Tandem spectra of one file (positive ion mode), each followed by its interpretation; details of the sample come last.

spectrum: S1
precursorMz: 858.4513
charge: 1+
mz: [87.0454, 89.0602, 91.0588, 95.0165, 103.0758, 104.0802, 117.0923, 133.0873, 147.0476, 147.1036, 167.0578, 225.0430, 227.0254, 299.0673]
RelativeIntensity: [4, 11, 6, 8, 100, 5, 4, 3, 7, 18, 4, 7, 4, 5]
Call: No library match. No confident formula. By mass alone: 103.0758 C5H11O2+, 89.0602 C4H9O2+. tR 635 s.

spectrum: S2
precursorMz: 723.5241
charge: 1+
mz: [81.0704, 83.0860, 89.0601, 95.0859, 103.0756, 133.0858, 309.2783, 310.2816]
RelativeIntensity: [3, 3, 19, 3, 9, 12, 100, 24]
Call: Fragment formulas: 133.0858 C6H13O3+, 103.0756 C5H11O2+, 89.0601 C4H9O2+. Ion formula C38H75O12+; adduct and structure open. tR 489 s.

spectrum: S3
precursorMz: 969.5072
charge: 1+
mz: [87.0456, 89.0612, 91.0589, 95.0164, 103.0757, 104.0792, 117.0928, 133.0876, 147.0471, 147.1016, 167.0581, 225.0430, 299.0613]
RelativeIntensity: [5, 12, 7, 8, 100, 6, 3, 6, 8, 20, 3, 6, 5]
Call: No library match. No confident formula. By mass alone: 147.1016 C7H15O3+, 103.0757 C5H11O2+. tR 639 s.

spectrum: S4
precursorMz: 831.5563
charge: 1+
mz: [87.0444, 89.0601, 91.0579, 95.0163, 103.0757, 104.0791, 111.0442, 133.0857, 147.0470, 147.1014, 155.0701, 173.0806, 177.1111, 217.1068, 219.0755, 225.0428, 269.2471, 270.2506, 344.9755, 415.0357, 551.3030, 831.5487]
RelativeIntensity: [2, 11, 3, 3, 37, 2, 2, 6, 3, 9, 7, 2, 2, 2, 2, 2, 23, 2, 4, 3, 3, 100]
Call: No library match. No confident formula. By mass alone: 111.0442 C6H7O2+, 103.0757 C5H11O2+, 89.0601 C4H9O2+, 87.0444 C4H7O2+. tR 456 s.

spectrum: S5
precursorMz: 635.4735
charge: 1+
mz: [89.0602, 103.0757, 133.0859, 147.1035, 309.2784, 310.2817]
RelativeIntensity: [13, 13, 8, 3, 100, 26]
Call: Fragment formulas: 309.2784 C20H37O2+, 103.0757 C5H11O2+. [M+H]+ of C34H66O10; a weak lead is CCCCCCCCC=CCCCCCCCC(=O)OCCOCCOCCOCCOCCOCCOCCOCCO or something close to it. Class: Fatty Acyls. (p = 0.65). tR 495 s.
Possible structures for C34H66O10 [M+H]+ (probability): CCCCCCCCC=CCCCCCCCC(=O)OCCOCCOCCOCCOCCOCCOCCOCCO: 0.65 | none of these: 0.35

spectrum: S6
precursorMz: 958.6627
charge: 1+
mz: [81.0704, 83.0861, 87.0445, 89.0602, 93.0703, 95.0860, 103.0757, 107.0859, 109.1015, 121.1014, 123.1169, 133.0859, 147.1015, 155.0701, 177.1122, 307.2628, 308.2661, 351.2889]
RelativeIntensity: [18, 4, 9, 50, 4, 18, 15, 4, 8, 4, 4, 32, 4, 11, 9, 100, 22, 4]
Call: Main product ions: 307.2628 C20H35O2+, 133.0859 C6H13O3+, 95.0860 C7H11+, 89.0602 C4H9O2+. Ion formula probably C48H96NO17+. (p = 0.62). tR 451 s.
Possible structures for C48H92O17 [M+NH4]+ (probability): CCCCCC=CCC=CCCCCCCCC(=O)OCCOCCOCCOCCOCCOCCOCCOCCOCCOCCOCCOCCOCCOCCOCCO (in silico): 0.15 | none of these: 0.85

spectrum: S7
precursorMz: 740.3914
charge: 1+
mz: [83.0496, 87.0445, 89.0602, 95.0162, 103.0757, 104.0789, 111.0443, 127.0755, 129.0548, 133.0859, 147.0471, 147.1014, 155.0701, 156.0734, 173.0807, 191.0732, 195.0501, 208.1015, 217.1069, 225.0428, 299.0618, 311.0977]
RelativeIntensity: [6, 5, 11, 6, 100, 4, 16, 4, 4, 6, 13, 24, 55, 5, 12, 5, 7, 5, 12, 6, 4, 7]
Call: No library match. No confident formula. By mass alone: 133.0859 C6H13O3+, 111.0443 C6H7O2+, 103.0757 C5H11O2+, 89.0602 C4H9O2+, 83.0496 C5H7O+. tR 422 s.

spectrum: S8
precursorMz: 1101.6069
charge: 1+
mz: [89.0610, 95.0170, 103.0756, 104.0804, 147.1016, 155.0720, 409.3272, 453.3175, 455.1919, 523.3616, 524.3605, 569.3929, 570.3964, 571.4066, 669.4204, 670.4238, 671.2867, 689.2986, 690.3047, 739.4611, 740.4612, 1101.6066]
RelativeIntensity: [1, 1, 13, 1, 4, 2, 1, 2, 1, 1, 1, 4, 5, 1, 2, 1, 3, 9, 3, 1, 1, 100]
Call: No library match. No confident formula. By mass alone: 147.1016 C7H15O3+, 103.0756 C5H11O2+. tR 503 s.

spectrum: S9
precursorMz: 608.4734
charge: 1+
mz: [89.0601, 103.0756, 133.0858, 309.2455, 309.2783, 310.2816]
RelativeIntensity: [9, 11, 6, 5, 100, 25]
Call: Likely formula C32H62O9 ([M+NH4]+, ion C32H66NO9+). tR 502 s.

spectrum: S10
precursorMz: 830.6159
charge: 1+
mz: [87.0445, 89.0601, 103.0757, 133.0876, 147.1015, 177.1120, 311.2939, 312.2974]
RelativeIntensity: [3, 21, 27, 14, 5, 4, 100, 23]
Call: Assigned ions: 311.2939 C20H39O2+, 147.1015 C7H15O3+, 103.0757 C5H11O2+, 89.0601 C4H9O2+. Likely CCCCCCCCCCCCCCCCCC(=O)OCCOCCOCCOCCOCCOCCOCCOCCOCCOCCOCCOCCO or a close isomer (C42H84O14, [M+NH4]+). Class: Fatty Acyls. (p = 0.71). tR 522 s.
Possible structures for C42H84O14 [M+NH4]+ (probability): CCCCCCCCCCCCCCCCCC(=O)OCCOCCOCCOCCOCCOCCOCCOCCOCCOCCOCCOCCO: 0.71 | none of these: 0.29

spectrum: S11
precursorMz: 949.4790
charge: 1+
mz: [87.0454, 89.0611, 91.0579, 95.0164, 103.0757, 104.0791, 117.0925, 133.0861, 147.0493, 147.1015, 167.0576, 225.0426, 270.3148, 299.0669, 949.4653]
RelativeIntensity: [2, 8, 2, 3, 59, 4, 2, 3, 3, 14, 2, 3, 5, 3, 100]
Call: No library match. No confident formula. By mass alone: 147.1015 C7H15O3+, 133.0861 C6H13O3+, 103.0757 C5H11O2+. tR 546 s.

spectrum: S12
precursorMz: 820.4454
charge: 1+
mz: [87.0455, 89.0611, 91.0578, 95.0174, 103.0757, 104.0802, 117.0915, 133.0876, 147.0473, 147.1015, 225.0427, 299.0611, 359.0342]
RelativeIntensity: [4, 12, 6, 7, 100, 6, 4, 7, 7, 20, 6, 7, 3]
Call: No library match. No confident formula. By mass alone: 147.1015 C7H15O3+, 103.0757 C5H11O2+. tR 623 s.

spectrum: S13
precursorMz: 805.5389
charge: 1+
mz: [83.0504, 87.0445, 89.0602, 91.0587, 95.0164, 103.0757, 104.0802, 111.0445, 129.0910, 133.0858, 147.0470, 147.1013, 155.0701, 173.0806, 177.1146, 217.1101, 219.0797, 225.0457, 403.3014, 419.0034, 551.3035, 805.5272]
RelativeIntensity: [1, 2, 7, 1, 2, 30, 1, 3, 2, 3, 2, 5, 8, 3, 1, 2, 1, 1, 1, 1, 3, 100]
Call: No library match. No confident formula. By mass alone: 129.0910 C7H13O2+, 111.0445 C6H7O2+, 103.0757 C5H11O2+, 89.0602 C4H9O2+, 87.0445 C4H7O2+. tR 445 s.

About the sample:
Species: Homo sapiens
Instrument: Q Exactive
Preparation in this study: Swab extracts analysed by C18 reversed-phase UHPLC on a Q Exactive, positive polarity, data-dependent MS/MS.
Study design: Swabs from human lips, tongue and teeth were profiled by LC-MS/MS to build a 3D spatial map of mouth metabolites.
Method: C18 RP-UHPLC, Q Exactive, positive mode
Material: mouth swab
Dataset: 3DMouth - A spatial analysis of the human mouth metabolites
Tags: Human, Swab, Mouth, Teeth
